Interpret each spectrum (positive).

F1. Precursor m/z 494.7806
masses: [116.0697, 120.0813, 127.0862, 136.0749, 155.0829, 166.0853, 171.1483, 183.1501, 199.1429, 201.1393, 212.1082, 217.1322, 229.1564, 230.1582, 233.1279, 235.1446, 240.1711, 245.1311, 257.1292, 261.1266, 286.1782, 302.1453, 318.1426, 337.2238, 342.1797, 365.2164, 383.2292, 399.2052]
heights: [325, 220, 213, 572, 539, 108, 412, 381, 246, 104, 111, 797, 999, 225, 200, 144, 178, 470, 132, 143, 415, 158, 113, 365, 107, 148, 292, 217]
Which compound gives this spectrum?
By mass alone: 120.0813 C8H10N+, 116.0697 C5H10NO2+. Often a marker: 120.0813 (phenylalanine immonium); isomers are possible. Observed at 5.1 min.

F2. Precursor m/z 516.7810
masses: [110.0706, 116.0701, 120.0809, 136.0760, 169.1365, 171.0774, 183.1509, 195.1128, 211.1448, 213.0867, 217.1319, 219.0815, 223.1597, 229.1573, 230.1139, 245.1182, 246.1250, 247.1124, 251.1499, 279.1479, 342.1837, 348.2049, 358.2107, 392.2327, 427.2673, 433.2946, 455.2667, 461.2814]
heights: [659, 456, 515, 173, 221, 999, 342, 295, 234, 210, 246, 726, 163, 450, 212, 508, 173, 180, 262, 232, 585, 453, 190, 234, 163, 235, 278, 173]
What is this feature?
By mass alone: 136.0760 C8H10NO+, 120.0809 C8H10N+, 116.0701 C5H10NO2+. Often a marker: 136.0760 (tyrosine immonium), 120.0809 (phenylalanine immonium); isomers are possible. Observed at 5.1 min.

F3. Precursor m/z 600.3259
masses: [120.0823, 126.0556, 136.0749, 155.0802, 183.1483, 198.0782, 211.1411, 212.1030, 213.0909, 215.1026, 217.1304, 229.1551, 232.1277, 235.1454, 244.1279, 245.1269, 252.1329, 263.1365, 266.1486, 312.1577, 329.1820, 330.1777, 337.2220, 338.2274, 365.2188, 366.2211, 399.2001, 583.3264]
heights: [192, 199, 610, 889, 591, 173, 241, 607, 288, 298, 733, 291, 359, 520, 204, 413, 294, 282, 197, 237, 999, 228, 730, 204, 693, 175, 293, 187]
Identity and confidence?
By mass alone: 126.0556 C6H8NO2+. Observed at 5.1 min.

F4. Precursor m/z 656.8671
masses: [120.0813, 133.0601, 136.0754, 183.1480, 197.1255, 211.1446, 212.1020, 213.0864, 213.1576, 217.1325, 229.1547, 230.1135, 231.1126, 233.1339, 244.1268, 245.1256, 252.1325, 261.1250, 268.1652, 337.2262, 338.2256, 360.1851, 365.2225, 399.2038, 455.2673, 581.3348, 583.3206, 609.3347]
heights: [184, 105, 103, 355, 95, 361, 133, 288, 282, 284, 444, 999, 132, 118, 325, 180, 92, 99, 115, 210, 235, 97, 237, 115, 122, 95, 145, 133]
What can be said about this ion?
By mass alone: 120.0813 C8H10N+. Often a marker: 120.0813 (phenylalanine immonium); isomers are possible. Observed at 5.1 min.

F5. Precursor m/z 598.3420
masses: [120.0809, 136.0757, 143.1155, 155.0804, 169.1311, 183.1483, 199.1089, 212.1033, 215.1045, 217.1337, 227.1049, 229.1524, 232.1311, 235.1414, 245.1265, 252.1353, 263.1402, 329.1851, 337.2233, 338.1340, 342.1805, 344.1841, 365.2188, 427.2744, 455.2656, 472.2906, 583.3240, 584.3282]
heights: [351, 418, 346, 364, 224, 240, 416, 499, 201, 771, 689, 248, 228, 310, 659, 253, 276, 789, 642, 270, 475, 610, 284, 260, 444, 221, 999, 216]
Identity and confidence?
By mass alone: 120.0809 C8H10N+. Often a marker: 120.0809 (phenylalanine immonium); isomers are possible. Observed at 5.1 min.

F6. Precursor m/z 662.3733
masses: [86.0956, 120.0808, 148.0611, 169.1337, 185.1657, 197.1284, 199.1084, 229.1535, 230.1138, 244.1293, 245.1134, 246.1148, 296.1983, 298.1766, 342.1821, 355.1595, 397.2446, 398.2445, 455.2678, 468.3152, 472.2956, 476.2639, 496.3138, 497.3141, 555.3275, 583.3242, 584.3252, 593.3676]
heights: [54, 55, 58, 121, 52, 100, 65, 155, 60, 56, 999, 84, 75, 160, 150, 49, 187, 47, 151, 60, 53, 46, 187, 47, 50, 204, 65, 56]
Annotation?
By mass alone: 169.1337 C9H17N2O+, 120.0808 C8H10N+, 86.0956 C5H12N+. Observed at 5.2 min.

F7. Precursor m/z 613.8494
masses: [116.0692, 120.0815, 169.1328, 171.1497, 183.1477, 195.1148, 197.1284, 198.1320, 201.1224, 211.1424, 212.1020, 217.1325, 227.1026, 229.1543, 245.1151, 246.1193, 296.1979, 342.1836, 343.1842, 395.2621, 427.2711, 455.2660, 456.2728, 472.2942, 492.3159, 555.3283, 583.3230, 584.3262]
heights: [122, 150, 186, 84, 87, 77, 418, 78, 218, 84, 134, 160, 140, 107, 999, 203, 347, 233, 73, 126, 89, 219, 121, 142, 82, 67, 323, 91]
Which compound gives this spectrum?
By mass alone: 171.1497 C9H19N2O+, 116.0692 C5H10NO2+. Observed at 5.2 min.

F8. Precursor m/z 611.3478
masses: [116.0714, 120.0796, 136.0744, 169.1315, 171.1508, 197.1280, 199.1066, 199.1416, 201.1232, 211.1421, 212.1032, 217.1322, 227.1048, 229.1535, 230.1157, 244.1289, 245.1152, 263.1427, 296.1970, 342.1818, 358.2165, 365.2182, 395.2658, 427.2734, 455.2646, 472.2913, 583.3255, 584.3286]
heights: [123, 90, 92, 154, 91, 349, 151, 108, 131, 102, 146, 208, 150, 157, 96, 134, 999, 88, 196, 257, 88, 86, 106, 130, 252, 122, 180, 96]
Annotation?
By mass alone: 116.0714 C5H10NO2+. Observed at 5.2 min.

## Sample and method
Source: Staphylococcus aureus
MS platform: impact
Run details: strain: TCH1516; method: positive polarity, MS2; medium: CA-MHB; time: 4.0 h
Data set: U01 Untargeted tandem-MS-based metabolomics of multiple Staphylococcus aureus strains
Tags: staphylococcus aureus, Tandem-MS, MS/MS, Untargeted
